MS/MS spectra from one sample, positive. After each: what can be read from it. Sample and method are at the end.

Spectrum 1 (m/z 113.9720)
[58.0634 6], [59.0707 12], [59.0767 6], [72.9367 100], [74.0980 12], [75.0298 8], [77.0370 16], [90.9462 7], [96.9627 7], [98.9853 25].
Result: Reads as inorganic or metal-containing ion. It comes off at 6 s.

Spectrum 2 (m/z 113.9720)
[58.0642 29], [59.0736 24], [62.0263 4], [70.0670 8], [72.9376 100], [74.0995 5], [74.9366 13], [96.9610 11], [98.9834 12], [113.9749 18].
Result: Reads as inorganic or metal-containing ion. It comes off at 4 s.

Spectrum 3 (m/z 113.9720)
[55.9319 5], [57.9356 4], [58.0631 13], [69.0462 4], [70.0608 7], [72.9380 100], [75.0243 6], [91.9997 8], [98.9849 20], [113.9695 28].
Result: Reads as inorganic or metal-containing ion. It comes off at 5 s.

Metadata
Sample origin: Camellia sinensis
Material: green tea
Data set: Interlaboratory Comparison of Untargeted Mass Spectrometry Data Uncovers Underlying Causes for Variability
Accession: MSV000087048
